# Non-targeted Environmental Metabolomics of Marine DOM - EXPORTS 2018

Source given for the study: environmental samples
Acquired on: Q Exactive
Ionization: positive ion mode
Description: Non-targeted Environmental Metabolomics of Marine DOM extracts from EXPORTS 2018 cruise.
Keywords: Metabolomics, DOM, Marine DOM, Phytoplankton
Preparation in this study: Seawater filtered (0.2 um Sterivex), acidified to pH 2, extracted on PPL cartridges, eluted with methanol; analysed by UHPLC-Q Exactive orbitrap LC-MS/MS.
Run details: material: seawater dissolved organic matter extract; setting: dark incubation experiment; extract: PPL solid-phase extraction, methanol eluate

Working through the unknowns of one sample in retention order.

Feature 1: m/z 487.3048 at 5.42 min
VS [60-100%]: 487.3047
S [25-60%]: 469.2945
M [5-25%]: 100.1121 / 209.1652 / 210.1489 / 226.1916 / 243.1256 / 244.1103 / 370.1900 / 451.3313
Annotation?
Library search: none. Ranked ion formulas (unconfirmed): C24H44ClN4O4+ (score 0.10, explains 95%). Precursor loses H2O to 469.2945. Small ions: 100.1121 C6H14N+.

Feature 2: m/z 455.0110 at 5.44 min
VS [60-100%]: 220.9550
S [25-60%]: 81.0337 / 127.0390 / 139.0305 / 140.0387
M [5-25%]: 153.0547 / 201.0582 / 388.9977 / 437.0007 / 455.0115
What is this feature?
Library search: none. Formula: undetermined. Precursor loses H2O to 437.0007. Small ions: 153.0547 C8H9O3+, 127.0390 C6H7O3+, 81.0337 C5H5O+.

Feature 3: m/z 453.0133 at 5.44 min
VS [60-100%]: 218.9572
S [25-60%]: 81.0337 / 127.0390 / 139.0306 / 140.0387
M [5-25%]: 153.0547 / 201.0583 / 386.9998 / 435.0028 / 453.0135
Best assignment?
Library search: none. Formula: undetermined. Precursor loses H2O to 435.0028. Small ions: 153.0547 C8H9O3+, 127.0390 C6H7O3+, 81.0337 C5H5O+.

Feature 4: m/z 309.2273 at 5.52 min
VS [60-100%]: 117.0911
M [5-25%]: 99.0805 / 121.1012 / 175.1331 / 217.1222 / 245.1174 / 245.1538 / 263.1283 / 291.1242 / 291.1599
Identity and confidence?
Tentative composition C15H33O6+. (p = 0.66).
Peaks: 175.1331 C9H19O3+; 121.1012 C9H13+; 117.0911 C6H13O2+; 99.0805 C6H11O+
Structure candidates for C15H32O6 [M+H]+, most likely first: 15% PPG (5), CC(O)COC(C)COC(C)COC(C)COC(C)CO; 4% CC(O)COC(C)COCC(C)OCC(C)OCC(C)O; 4% CC(O)COCC(C)OC(C)COCC(C)OC(C)CO; 77% not listed

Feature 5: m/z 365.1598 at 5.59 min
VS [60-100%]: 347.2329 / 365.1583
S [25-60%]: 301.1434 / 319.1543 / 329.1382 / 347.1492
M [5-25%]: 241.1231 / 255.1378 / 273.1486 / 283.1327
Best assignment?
C19H25O7+; most likely C19H24O7 as [M+H]+. No structure assigned. (p = 0.89).
Peaks: 365.1583 C19H25O7+ precursor; 347.1492 C19H23O6+ (H2O lost); 329.1382 C19H21O5+ (2 H2O lost); 319.1543 C18H23O5+ (CH2O2 lost); 301.1434 C18H21O4+ (CH2O2 + H2O lost); 283.1327 C18H19O3+ (CH6O4 lost); 273.1486 C17H21O3+ (C2H4O4 lost); 255.1378 C17H19O2+; 241.1231 C16H17O2+

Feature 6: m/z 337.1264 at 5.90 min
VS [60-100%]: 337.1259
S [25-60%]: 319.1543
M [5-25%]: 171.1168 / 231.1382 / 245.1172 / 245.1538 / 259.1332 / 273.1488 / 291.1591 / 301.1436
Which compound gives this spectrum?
Probably not a sample metabolite as such: calcium adduct ion, CaC15H25N2O2S+. (p = 0.61)

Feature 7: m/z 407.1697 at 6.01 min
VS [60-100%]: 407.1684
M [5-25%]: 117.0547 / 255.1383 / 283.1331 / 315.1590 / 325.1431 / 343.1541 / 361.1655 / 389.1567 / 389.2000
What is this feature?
Ion formula C21H27O8+; adduct and structure open. (p = 0.91).
Peaks: 407.1684 C21H27O8+ precursor; 361.1655 C20H25O6+ (CH2O2 lost); 343.1541 C20H23O5+ (CH2O2 + H2O lost); 325.1431 C20H21O4+ (CH6O4 lost); 315.1590 C19H23O4+ (C2H4O4 lost); 283.1331 C18H19O3+; 255.1383 C17H19O2+; 117.0547 C5H9O3+

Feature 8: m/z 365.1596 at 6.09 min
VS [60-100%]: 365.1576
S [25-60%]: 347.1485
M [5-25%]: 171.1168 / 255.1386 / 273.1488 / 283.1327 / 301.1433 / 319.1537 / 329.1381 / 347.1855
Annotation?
C19H25O7+; most likely C19H24O7 as [M+H]+. No structure assigned. (p = 0.89).
Peaks: 365.1576 C19H25O7+ precursor; 347.1485 C19H23O6+ (H2O lost); 329.1381 C19H21O5+ (2 H2O lost); 319.1537 C18H23O5+ (CH2O2 lost); 301.1433 C18H21O4+ (CH2O2 + H2O lost); 283.1327 C18H19O3+ (CH6O4 lost); 273.1488 C17H21O3+ (C2H4O4 lost); 255.1386 C17H19O2+; 171.1168 C13H15+
